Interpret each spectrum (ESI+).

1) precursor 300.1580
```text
103.0542 Th, 10 (C8H7+)
112.0753 Th, 24 (C6H10NO+)
123.0435 Th, 38 (C7H7O2+)
124.0754 Th, 8 (C7H10NO+)
131.0490 Th, 14 (C9H7O+)
138.0904 Th, 17 (C8H12NO+)
141.0697 Th, 65 (C11H9+)
164.1070 Th, 11 (C10H14NO+)
169.0639 Th, 100 (C12H9O+)
170.0677 Th, 12
179.1283 Th, 10
187.0730 Th, 16
197.0597 Th, 27 (C13H9O2+)
214.1104 Th, 8
215.0686 Th, 22 (C13H11O3+)
215.1148 Th, 12
229.1304 Th, 8
243.1481 Th, 84
```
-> Tentatively O=C(C=CC=CC=Cc1ccc(O)c(O)c1)N1CCCCC1 (C18H21NO3, [M+H]+). (p = 0.60). Retention time: 4.9 min.
Ranked candidates for C18H21NO3 [M+H]+: O=C(C=CC=CC=Cc1ccc(O)c(O)c1)N1CCCCC1 0.60; not listed 0.40

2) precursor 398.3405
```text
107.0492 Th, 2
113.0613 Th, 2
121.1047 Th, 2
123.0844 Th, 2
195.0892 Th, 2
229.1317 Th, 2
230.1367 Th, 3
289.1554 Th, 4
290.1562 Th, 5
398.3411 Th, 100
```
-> Ion formula C27H44NO+; adduct and structure open. A better scan would help confirm this. Retention time: 5.0 min.

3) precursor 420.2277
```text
123.0797 Th, 1
124.0766 Th, 2
130.0650 Th, 16 (C9H8N+)
131.0706 Th, 2
164.0677 Th, 1
166.0854 Th, 27 (C9H12NO2+)
167.0891 Th, 2
180.1013 Th, 6 (C10H14NO2+)
236.1282 Th, 2
249.1352 Th, 1
277.1318 Th, 2
294.1333 Th, 2
295.1423 Th, 100 (C18H19N2O2+)
296.1471 Th, 17
297.1497 Th, 2
399.3473 Th, 2
417.3510 Th, 3
418.3509 Th, 1
```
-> Ion formula probably C25H30N3O3+. (p = 0.61). Retention time: 5.1 min.

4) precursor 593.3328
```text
124.0751 Th, 6 (C7H10NO+)
164.0692 Th, 2
180.1010 Th, 100 (C10H14NO2+)
181.1044 Th, 11
182.1062 Th, 1
301.1540 Th, 1
303.1691 Th, 63 (C17H23N2O3+)
304.1727 Th, 12
305.1744 Th, 1
343.1643 Th, 22 (C19H23N2O4+)
344.1701 Th, 12
345.1741 Th, 2
468.2491 Th, 13
469.2527 Th, 5
591.3195 Th, 1
```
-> Tentatively Urobilinogen, CCC1=C(C)C(Cc2[nH]c(Cc3[nH]c(CC4NC(=O)C(C)=C4CC)c(C)c3CCC(=O)O)c(CCC(=O)O)c2C)NC1=O (C33H44N4O6, [M+H]+). Class: Tetrapyrroles and derivatives. (p = 0.65). Retention time: 5.3 min.
Ranked candidates for C33H44N4O6 [M+H]+: Urobilinogen, CCC1=C(C)C(Cc2[nH]c(Cc3[nH]c(CC4NC(=O)C(C)=C4CC)c(C)c3CCC(=O)O)c(CCC(=O)O)c2C)NC1=O 0.65; CCC1=C(C)C(Cc2[nH]c(Cc3[nH]c(CC4NC(=O)C(CC)=C4C)c(C)c3CCC(=O)O)c(CCC(=O)O)c2C)NC1=O 0.06; not listed 0.29

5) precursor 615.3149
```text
146.0577 Th, 8 (C7H9NNaO+)
180.1001 Th, 8
190.0839 Th, 4
202.0825 Th, 42
203.0861 Th, 7
281.1607 Th, 4
303.1681 Th, 5
313.1509 Th, 100
314.1548 Th, 19
315.1617 Th, 2
325.1508 Th, 50
326.1544 Th, 8
347.1285 Th, 3
365.1372 Th, 2
367.1613 Th, 5
490.2309 Th, 9
491.2335 Th, 4
615.3148 Th, 43 (C33H44N4NaO6+ (precursor))
```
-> [M+Na]+ of C33H44N4O6, probably Urobilinogen, CCC1=C(C)C(Cc2[nH]c(Cc3[nH]c(CC4NC(=O)C(C)=C4CC)c(C)c3CCC(=O)O)c(CCC(=O)O)c2C)NC1=O. Class: Tetrapyrroles and derivatives. (p = 0.72). Retention time: 5.4 min.
Ranked candidates for C33H44N4O6 [M+Na]+: Urobilinogen, CCC1=C(C)C(Cc2[nH]c(Cc3[nH]c(CC4NC(=O)C(C)=C4CC)c(C)c3CCC(=O)O)c(CCC(=O)O)c2C)NC1=O 0.72; CCC1=C(C)C(Cc2[nH]c(Cc3[nH]c(CC4NC(=O)C(CC)=C4C)c(C)c3CCC(=O)O)c(CCC(=O)O)c2C)NC1=O 0.08; not listed 0.20

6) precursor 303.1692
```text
95.0852 Th, 4
96.0823 Th, 5
109.1005 Th, 6 (C8H13+)
120.0796 Th, 6 (C8H10N+)
121.0979 Th, 8
124.0756 Th, 24 (C7H10NO+)
138.0930 Th, 9
161.1346 Th, 4
179.0933 Th, 4
180.1004 Th, 100 (C10H14NO2+)
181.1023 Th, 17
```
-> Ion formula probably C17H23N2O3+. (p = 0.53). Retention time: 5.4 min.

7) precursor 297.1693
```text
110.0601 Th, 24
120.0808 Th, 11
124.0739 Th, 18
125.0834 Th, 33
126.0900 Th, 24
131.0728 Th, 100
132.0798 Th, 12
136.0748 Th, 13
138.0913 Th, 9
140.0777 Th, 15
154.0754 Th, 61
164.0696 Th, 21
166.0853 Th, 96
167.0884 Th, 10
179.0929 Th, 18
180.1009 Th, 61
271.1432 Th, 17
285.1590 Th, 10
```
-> Small ions: 138.0913 C8H12NO+, 132.0798 C9H10N+, 120.0808 C8H10N+, 110.0601 C6H8NO+. Formula: undetermined. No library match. Retention time: 5.4 min.

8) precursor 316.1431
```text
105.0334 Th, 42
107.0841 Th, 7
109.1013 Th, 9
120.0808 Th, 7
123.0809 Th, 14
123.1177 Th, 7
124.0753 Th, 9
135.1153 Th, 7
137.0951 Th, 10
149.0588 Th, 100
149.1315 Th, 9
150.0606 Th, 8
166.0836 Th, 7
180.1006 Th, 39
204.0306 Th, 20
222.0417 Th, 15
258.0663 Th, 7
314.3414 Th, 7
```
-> Small ions: 149.1315 C11H17+, 123.0809 C8H11O+, 120.0808 C8H10N+, 109.1013 C8H13+. Formula: undetermined. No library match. Retention time: 5.4 min.

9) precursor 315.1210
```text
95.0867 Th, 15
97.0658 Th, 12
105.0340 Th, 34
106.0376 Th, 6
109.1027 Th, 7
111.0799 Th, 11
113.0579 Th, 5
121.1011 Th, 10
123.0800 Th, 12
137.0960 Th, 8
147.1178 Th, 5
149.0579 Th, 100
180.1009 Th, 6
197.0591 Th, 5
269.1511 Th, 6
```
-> Tentatively Diethylene glycol dibenzoate, O=C(OCCOCCOC(=O)c1ccccc1)c1ccccc1 (C18H18O5, [M+H]+). Much of the strong signal is not assigned to this ion. Retention time: 5.5 min.

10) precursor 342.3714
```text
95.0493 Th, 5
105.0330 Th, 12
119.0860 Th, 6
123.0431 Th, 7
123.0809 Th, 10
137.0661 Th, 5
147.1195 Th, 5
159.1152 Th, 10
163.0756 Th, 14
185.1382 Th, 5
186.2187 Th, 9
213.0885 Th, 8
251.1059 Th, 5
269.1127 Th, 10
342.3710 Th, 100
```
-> Ion formula probably C22H48NO+. A better scan would help confirm this. Retention time: 5.9 min.

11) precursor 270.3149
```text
81.0711 Th, 4
121.1015 Th, 3
123.0799 Th, 5
139.1091 Th, 3
149.0956 Th, 4
156.1691 Th, 5
158.1892 Th, 39 (C10H24N+)
159.1920 Th, 3
191.0714 Th, 2
270.3138 Th, 100 (C18H40N+ (precursor))
```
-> Tentatively Dimethyldioctylammonium, CCCCCCCC[N+](C)(C)CCCCCCCC (C18H40N, [M]+). Class: Organonitrogen compounds. A better scan would help confirm this. (p = 0.57). Retention time: 6.1 min.
Ranked candidates for C18H40N [M]+: Dimethyldioctylammonium, CCCCCCCC[N+](C)(C)CCCCCCCC 0.57; not listed 0.43

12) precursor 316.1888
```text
95.0859 Th, 9 (C7H11+)
105.0356 Th, 20
109.0687 Th, 6
109.1030 Th, 11
112.0766 Th, 10
123.1166 Th, 10 (C9H15+)
133.1009 Th, 5 (C10H13+)
135.0442 Th, 100 (C8H7O2+)
136.0472 Th, 9
149.0599 Th, 60 (C9H9O2+)
150.0625 Th, 7
151.1138 Th, 9
159.0794 Th, 8 (C11H11O+)
168.1344 Th, 6
187.0716 Th, 6
194.1510 Th, 5
225.0404 Th, 6
316.1871 Th, 7 (C19H26NO3+ (precursor))
```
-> Ion formula probably C19H26NO3+. A better scan would help confirm this. (p = 0.88). Retention time: 6.2 min.

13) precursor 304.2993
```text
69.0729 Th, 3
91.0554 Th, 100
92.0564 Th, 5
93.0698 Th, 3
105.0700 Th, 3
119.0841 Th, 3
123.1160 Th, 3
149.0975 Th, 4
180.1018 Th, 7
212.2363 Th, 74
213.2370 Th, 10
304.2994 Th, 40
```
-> Ion formula C21H38N+; adduct and structure open. A better scan would help confirm this. Retention time: 6.3 min.

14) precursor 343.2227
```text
98.0727 Th, 6
105.0341 Th, 16 (C7H5O+)
109.0633 Th, 8
109.1027 Th, 6
119.0847 Th, 7 (C9H11+)
163.0741 Th, 18 (C10H11O2+)
183.0591 Th, 5
193.1203 Th, 10 (C10H18NaO2+)
231.1371 Th, 12 (C15H19O2+)
343.2221 Th, 100 (C20H32NaO3+ (precursor))
```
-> Tentatively Grindelic acid, CC1=CCC2C(C)(C)CCCC2(C)C12CCC(C)(CC(=O)O)O2 (C20H32O3, [M+Na]+). A better scan would help confirm this. (p = 0.70). Retention time: 6.5 min.
Ranked candidates for C20H32O3 [M+Na]+: Grindelic acid, CC1=CCC2C(C)(C)CCCC2(C)C12CCC(C)(CC(=O)O)O2 0.70; not listed 0.30

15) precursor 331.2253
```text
93.0707 Th, 10
105.0345 Th, 9
107.0863 Th, 10
135.0420 Th, 9
135.1166 Th, 17 (C10H15+)
149.0585 Th, 21 (C9H9O2+)
175.0759 Th, 10 (C11H11O2+)
191.1050 Th, 43 (C12H15O2+)
201.0883 Th, 12
215.1045 Th, 19
229.1210 Th, 12 (C15H17O2+)
239.1396 Th, 13
242.1282 Th, 67 (C16H18O2+•)
243.1331 Th, 14
257.1520 Th, 100 (C17H21O2+)
258.1539 Th, 16
313.2145 Th, 35 (C21H29O2+)
314.2163 Th, 9
```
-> Ion C21H31O3+, likely [M+H]+ of C21H30O3; structure open. (p = 0.86). Retention time: 6.5 min.
Ranked candidates for C21H30O3 [M+H]+: 3'-Hydroxy-THC, CCC(O)CCc1cc(O)c2c(c1)OC(C)(C)C1CCC(C)=CC21 0.10; CC1=CC2c3c(O)cc(CCCC(C)O)cc3OC(C)(C)C2CC1 0.06; 2''-hydroxycannabidiol, C=C(C)C1CCC(C)=CC1c1c(O)cc(CC(O)CCC)cc1O 0.05; 4''-hydroxycannabidiol, C=C(C)C1CCC(C)=CC1c1c(O)cc(CCCC(C)O)cc1O 0.04; 3''-hydroxycannabidiol, C=C(C)C1CCC(C)=CC1c1c(O)cc(CCC(O)CC)cc1O 0.04; not listed 0.71

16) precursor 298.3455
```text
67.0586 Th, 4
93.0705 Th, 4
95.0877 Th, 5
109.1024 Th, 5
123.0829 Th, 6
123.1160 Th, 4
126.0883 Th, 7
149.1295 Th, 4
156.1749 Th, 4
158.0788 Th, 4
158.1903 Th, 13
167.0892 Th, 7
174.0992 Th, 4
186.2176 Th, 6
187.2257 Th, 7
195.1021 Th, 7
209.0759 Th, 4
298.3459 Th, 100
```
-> Ion formula C20H44N+; adduct and structure open. Retention time: 6.7 min.

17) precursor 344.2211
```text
95.0848 Th, 4 (C7H11+)
98.0977 Th, 6
99.0449 Th, 4
105.0334 Th, 5 (C7H5O+)
109.0676 Th, 5
112.0758 Th, 13 (C6H10NO+)
123.0806 Th, 7 (C8H11O+)
135.0439 Th, 100 (C8H7O2+)
136.0490 Th, 5
137.0613 Th, 4
147.0816 Th, 5
154.1195 Th, 4
193.1203 Th, 7
222.1855 Th, 10 (C14H24NO+)
299.1996 Th, 8 (C20H27O2+)
300.2036 Th, 6
327.1964 Th, 7 (C21H27O3+)
344.2227 Th, 22 (C21H30NO3+ (precursor))
```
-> Ion C21H30NO3+, likely [M+H]+ of C21H29NO3; structure open. Class: Benzodioxoles. (p = 0.80). Retention time: 6.9 min.
Ranked candidates for C21H29NO3 [M+H]+: Piperolein B, O=C(CCCCCCC=Cc1ccc2c(c1)OCO2)N1CCCCC1 0.24; not listed 0.76

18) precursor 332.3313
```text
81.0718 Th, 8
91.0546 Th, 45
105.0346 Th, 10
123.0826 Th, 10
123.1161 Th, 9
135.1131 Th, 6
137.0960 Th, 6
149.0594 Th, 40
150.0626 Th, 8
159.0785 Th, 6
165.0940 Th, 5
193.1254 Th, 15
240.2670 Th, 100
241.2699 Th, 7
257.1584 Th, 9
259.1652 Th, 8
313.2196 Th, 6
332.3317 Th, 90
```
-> Small ions: 123.1161 C9H15+, 91.0546 C7H7+. Formula: undetermined. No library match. Retention time: 6.9 min.

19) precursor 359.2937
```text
81.0720 Th, 27
93.0715 Th, 19
95.0864 Th, 35
107.0857 Th, 46 (C8H11+)
109.1015 Th, 35 (C8H13+)
121.1016 Th, 32 (C9H13+)
133.1003 Th, 21 (C10H13+)
135.0448 Th, 17
135.1162 Th, 100 (C10H15+)
147.1158 Th, 27 (C11H15+)
149.1312 Th, 58 (C11H17+)
163.1472 Th, 28 (C12H19+)
177.1270 Th, 16 (C12H17O+)
177.1624 Th, 20 (C13H21+)
195.1374 Th, 24 (C12H19O2+)
203.1793 Th, 27 (C15H23+)
249.1817 Th, 17
359.2942 Th, 42 (C24H39O2+ (precursor))
```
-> Tentatively Lithocholic acid, CC(CCC(=O)O)C1CCC2C3CCC4CC(O)CCC4(C)C3CCC12C (C24H40O3, [M+H-H2O]+). Class: Steroids and steroid derivatives. (p = 0.59). Retention time: 6.9 min.
Ranked candidates for C24H40O3 [M+H-H2O]+: Lithocholic acid, CC(CCC(=O)O)C1CCC2C3CCC4CC(O)CCC4(C)C3CCC12C 0.59; CC(CCC(=O)O)C1CCC2C3CCC4CCCC(O)C4(C)C3CCC12C 0.04; 7alpha-Hydroxy-5beta-cholan-24-oic Acid, CC(CCC(=O)O)C1CCC2C3C(O)CC4CCCCC4(C)C3CCC12C 0.03; not listed 0.34

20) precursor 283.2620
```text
69.0722 Th, 42
79.0564 Th, 34
81.0711 Th, 55
83.0871 Th, 75
93.0708 Th, 79
95.0860 Th, 81 (C7H11+)
97.0655 Th, 61 (C6H9O+)
97.1020 Th, 59
107.0860 Th, 85 (C8H11+)
109.1009 Th, 56 (C8H13+)
111.0799 Th, 29 (C7H11O+)
121.1012 Th, 72 (C9H13+)
125.0955 Th, 35 (C8H13O+)
135.1164 Th, 100 (C10H15+)
139.1113 Th, 41 (C9H15O+)
149.1316 Th, 61 (C11H17+)
153.1261 Th, 30 (C10H17O+)
163.1479 Th, 49
```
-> Ion C18H35O2+, likely [M+H]+ of C18H34O2; structure open. Class: Fatty Acyls. (p = 0.86). Retention time: 7.1 min.

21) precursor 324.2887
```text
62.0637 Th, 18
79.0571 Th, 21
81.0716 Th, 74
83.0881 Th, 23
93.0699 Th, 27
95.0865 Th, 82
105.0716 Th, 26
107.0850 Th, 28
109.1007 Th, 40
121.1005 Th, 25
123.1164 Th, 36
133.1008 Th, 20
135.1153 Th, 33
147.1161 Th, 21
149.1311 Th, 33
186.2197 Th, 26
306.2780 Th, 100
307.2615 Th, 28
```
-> Ion C20H38NO2+, likely [M+H]+ of C20H37NO2; structure open. Retention time: 7.2 min.

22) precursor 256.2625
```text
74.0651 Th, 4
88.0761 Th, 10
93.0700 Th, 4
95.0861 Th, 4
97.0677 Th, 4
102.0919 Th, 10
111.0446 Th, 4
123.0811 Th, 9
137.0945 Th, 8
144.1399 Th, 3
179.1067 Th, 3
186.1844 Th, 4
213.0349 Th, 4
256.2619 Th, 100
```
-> Ion C16H34NO+, likely [M+H]+ of C16H33NO; structure open. Retention time: 7.8 min.

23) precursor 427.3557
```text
109.1012 Th, 9 (C8H13+)
121.0632 Th, 11
123.0420 Th, 14
135.0795 Th, 8 (C9H11O+)
137.0595 Th, 10 (C8H9O2+)
149.0943 Th, 12
163.0731 Th, 7
165.0901 Th, 100 (C10H13O2+)
166.0945 Th, 9
173.0941 Th, 7
177.0859 Th, 12
179.1065 Th, 6 (C11H15O2+)
181.0839 Th, 9
191.1062 Th, 18 (C12H15O2+)
203.1052 Th, 6 (C13H15O2+)
205.1200 Th, 18
206.1208 Th, 6
237.1080 Th, 9
```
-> Ion formula probably C29H47O2+. Class: Prenol lipids. (p = 0.62). Retention time: 8.2 min.
Ranked candidates for C29H46O2 [M+H]+: CC(C)=CCCC(C)=CCCC(C)CCCC1(C)CCc2c(C)c(O)c(C)c(C)c2O1 0.15; not listed 0.85

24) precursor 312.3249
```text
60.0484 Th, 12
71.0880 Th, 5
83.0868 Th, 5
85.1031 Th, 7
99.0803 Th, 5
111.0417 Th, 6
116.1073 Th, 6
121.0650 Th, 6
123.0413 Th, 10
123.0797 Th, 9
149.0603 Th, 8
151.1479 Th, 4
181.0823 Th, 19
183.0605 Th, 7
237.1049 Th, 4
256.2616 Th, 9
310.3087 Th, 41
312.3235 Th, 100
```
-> Ion C20H42NO+, likely [M+H]+ of C20H41NO; structure open. Retention time: 9.0 min.

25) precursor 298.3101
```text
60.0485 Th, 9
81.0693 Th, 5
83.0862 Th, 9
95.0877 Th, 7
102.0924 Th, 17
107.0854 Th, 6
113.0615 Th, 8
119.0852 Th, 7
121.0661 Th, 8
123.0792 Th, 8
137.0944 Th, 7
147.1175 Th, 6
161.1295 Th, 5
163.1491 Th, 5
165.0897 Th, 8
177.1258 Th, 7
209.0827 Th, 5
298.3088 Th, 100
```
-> Ion formula probably C19H40NO+. A better scan would help confirm this. Retention time: 9.2 min.

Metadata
Organism: Homo sapiens
Instrument: maXis
Preparation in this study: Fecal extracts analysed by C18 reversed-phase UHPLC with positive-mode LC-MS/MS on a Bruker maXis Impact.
This injection: treatment: baseline before ketone supplementation; method: C18 RP-UHPLC, positive mode, Bruker maXis Impact; time: baseline; material: feces
Title: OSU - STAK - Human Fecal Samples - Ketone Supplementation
Tags: fecal, ketone, human
Accession: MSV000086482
